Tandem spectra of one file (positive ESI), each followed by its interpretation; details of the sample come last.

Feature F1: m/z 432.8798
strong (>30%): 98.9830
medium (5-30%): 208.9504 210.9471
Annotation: Likely inorganic or metal-containing ion. Estimated probability 0.80. RT 33.5 min.

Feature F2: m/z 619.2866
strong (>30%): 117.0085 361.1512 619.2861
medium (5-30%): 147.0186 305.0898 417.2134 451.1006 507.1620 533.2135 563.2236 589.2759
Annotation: Mass differences fit CH2O to 589.2759. Tentative formulas, best first: C31H43N2O11+ 0.13. RT 34.2 min.

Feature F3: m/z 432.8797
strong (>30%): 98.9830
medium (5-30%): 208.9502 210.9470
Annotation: Likely inorganic or metal-containing ion. Estimated probability 0.80. RT 34.6 min.

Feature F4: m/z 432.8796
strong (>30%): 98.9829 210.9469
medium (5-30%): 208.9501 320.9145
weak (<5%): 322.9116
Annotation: Likely inorganic or metal-containing ion. Estimated probability 0.80. RT 35.7 min.

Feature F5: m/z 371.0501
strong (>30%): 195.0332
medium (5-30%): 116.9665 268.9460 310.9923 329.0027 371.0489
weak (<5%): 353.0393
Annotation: Mass differences fit C3H6 to 329.0027. Tentative formulas, best first: C9H15N4O10S+ 0.10. RT 36.8 min.

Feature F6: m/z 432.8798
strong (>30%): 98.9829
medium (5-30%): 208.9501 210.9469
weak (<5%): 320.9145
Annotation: Likely inorganic or metal-containing ion. Estimated probability 0.80. RT 37.0 min.

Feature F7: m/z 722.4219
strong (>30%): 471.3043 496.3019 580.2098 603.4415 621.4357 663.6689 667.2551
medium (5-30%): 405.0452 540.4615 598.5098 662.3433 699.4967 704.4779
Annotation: Tentative formulas, best first: C35H65NO12P+ 0.11. RT 38.1 min.

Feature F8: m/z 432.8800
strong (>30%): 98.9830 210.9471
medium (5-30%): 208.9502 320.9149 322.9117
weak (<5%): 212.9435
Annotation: Likely inorganic or metal-containing ion. Estimated probability 0.80. RT 39.1 min.

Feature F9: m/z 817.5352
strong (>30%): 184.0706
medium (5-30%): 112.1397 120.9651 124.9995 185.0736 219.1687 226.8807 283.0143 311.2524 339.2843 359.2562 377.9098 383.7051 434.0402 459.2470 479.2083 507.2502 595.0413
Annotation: Ion formula probably C42H78N2O11P+. This scan alone may not settle the call. RT 39.8 min.

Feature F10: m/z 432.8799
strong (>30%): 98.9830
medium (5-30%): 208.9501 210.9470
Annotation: Likely inorganic or metal-containing ion. Estimated probability 0.80. RT 40.1 min.

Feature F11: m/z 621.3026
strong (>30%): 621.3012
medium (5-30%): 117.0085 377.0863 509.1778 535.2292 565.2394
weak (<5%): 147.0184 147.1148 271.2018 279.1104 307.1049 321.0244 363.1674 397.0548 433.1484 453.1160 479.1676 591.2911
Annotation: Mass differences fit CH2O to 591.2911, C4H8 to 565.2394. Tentative formulas, best first: C31H45N2O11+ 0.10. RT 40.2 min.

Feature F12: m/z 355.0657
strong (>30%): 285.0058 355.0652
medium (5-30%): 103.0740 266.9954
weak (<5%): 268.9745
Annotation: Likely siloxane background ion. Estimated probability 0.95. RT 41.3 min.

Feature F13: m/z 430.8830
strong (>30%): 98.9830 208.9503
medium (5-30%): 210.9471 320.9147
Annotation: Likely inorganic or metal-containing ion. Estimated probability 0.80. RT 43.6 min.

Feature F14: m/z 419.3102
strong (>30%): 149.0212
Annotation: Ion formula probably C18H35N12+. This scan alone may not settle the call. Some main peaks are unassigned, so the spectrum may be mixed. RT 44.5 min.

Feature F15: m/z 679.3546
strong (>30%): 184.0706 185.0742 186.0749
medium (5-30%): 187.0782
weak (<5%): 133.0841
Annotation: Unknown. RT 45.4 min.

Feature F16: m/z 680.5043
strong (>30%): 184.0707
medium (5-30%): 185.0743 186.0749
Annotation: Likely inorganic or metal-containing ion. This scan alone may not settle the call. Estimated probability 0.69. RT 46.5 min.

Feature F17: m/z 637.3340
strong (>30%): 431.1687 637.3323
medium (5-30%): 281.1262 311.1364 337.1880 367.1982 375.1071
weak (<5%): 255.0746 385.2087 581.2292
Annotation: Tentative formulas, best first: C32H49N2O11+ 0.18. RT 47.7 min.

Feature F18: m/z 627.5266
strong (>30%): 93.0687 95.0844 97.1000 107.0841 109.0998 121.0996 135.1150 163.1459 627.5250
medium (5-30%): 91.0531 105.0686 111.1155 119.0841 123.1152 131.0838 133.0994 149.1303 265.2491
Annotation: Ion formula probably C41H69O4+. What was isolated is the M+2 isotope of that ion. RT 47.8 min.

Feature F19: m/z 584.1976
strong (>30%): 237.0761 [C12H13O5+] 238.0767 239.0726
medium (5-30%): 311.0943 313.0910 [C14H17O8+]
Annotation: Ion formula probably C26H34NO14+. This scan alone may not settle the call. Estimated probability 0.75. RT 48.2 min.

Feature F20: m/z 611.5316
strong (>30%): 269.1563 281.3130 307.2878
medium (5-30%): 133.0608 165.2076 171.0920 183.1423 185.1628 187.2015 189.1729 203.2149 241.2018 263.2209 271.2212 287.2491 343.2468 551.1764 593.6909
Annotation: Low-mass fragments fit 171.0920 C11H11N2+. RT 48.6 min.

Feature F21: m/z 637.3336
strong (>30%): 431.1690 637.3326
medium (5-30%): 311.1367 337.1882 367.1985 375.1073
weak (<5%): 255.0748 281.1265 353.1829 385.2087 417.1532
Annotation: Tentative formulas, best first: C32H49N2O11+ 0.08. RT 48.7 min.

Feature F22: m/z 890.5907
strong (>30%): 691.3951 [C38H60O9P+]
medium (5-30%): 184.0704 395.1262 549.1315
weak (<5%): 182.9743 307.3705
Annotation: Ion formula probably C50H85NO10P+. Estimated probability 0.65. RT 49.8 min.

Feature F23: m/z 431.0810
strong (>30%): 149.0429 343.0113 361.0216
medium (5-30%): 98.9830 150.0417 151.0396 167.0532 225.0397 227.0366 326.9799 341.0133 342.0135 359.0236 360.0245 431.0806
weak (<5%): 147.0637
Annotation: Likely inorganic or metal-containing ion. This scan alone may not settle the call. Estimated probability 0.75. RT 50.7 min.

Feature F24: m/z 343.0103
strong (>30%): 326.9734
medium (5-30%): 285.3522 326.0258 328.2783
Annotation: Likely inorganic or metal-containing ion. This scan alone may not settle the call. Estimated probability 0.78. RT 50.8 min.

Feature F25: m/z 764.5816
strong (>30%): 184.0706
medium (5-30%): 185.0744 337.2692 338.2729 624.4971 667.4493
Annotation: Ion formula probably C41H83NO9P+. This scan alone may not settle the call. RT 51.8 min.

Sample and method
Species: Homo sapiens
MS platform: LTQ Orbitrap Velos
Extract: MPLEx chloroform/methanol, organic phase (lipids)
Material: cultured lung cells, lipid extract
Strain: Calu-3
Method: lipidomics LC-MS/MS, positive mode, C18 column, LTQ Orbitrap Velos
Treatment: pandemic H1N1 influenza virus (Cal04)
Time: 0 h
Dataset: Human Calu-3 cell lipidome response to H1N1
Keywords: omics, lipidomics, H7N9
MassIVE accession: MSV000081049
